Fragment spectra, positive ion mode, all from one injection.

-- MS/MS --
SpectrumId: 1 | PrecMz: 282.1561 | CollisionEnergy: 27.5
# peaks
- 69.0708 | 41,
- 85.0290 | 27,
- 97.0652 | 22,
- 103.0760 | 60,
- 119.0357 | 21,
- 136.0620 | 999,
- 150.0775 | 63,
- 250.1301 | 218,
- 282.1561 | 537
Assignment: Ion C12H20N5O3+, likely [M+H]+ of C12H19N5O3; structure open.
Annotated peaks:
282.1561 C12H20N5O3+ (precursor)
250.1301 C11H16N5O2+ loss of CH4O
150.0775 C6H8N5+
136.0620 C5H6N5+
103.0760 C5H11O2+
69.0708 C5H9+

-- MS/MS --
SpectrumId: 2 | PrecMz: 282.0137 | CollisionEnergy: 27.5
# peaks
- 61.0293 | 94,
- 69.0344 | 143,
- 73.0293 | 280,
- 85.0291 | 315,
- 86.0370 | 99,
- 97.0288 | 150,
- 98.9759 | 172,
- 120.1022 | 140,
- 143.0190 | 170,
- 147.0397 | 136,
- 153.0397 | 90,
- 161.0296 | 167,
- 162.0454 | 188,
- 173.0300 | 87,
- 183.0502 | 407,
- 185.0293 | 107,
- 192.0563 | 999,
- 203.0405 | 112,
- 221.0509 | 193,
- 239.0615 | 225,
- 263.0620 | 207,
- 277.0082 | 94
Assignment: No confident match or formula.

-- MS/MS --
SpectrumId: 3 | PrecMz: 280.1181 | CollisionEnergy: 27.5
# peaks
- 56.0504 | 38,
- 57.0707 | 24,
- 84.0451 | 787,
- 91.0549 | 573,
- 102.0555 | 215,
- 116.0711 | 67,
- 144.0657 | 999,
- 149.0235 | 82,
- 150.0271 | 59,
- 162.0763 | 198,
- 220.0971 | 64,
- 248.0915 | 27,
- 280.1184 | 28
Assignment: [M+H]+ of C14H17NO5; a weak lead is 5-methoxy-5-oxo-4-[(2-phenylacetyl)amino]pentanoic acid, COC(=O)C(CCC(=O)O)NC(=O)Cc1ccccc1 or something close to it. Class: Carboxylic acids and derivatives.
Annotated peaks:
280.1184 C14H18NO5+ (precursor)
220.0971 C12H14NO3+ loss of C2H4O2
162.0763 C6H12NO4+
149.0235 C8H5O3+
144.0657 C6H10NO3+
116.0711 C5H10NO2+
102.0555 C4H8NO2+
91.0549 C7H7+
84.0451 C4H6NO+
Candidates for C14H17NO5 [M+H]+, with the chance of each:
5-methoxy-5-oxo-4-[(2-phenylacetyl)amino]pentanoic acid, COC(=O)C(CCC(=O)O)NC(=O)Cc1ccccc1, p=39%
not listed, p=61%

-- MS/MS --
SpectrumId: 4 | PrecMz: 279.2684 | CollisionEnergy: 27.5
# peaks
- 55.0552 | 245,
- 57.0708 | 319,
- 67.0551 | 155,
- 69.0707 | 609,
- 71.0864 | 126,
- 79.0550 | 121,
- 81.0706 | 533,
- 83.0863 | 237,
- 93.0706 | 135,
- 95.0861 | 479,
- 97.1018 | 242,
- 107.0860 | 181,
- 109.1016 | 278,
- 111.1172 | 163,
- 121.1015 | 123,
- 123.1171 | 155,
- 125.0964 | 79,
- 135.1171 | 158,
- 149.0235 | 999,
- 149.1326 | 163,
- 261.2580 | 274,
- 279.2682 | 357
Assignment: Ion formula C19H35O+; adduct and structure open.
Annotated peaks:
279.2682 C19H35O+ (precursor)
261.2580 C19H33+ loss of H2O
149.1326 C11H17+
135.1171 C10H15+
125.0964 C8H13O+
123.1171 C9H15+
121.1015 C9H13+
111.1172 C8H15+
109.1016 C8H13+
107.0860 C8H11+
97.1018 C7H13+
95.0861 C7H11+
93.0706 C7H9+
83.0863 C6H11+
81.0706 C6H9+
79.0550 C6H7+
71.0864 C5H11+
69.0707 C5H9+
67.0551 C5H7+
57.0708 C4H9+
55.0552 C4H7+

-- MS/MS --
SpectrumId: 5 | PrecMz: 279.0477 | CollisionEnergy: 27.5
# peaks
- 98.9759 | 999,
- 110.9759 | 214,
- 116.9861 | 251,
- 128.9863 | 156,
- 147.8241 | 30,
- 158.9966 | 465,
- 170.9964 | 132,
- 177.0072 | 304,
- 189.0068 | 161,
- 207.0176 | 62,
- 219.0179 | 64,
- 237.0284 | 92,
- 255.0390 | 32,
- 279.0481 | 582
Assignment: Likely calcium adduct ion: CaC5H16N2O7Na+.

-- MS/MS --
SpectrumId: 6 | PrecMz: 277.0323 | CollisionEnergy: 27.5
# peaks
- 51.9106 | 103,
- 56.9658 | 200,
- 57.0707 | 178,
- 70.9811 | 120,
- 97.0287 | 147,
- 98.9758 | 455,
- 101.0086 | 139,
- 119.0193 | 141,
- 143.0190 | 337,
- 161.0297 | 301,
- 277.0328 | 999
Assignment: Best ion formula, uncertain: C6H14O10P+.

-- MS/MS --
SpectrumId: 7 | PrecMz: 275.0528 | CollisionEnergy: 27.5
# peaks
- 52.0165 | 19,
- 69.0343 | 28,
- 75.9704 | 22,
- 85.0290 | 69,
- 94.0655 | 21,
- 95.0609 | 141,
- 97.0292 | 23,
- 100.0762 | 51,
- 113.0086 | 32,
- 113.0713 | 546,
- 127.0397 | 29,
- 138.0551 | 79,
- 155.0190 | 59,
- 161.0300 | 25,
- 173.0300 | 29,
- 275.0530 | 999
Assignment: Fragments with one fitting formula: 138.0551 C7H8NO2+, 127.0397 C6H7O3+, 113.0713 C5H9N2O+, 100.0762 C5H10NO+, 95.0609 C5H7N2+, 85.0290 C4H5O2+.

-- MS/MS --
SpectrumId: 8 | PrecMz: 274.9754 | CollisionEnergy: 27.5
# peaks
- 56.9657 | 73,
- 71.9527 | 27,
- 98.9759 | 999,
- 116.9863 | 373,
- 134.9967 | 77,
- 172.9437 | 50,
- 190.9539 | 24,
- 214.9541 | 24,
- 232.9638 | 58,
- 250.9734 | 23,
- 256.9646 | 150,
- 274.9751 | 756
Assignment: Likely inorganic or metal-containing ion.

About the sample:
Organism listed for the study: Melia azedarach
Instrument: Q Exactive
Data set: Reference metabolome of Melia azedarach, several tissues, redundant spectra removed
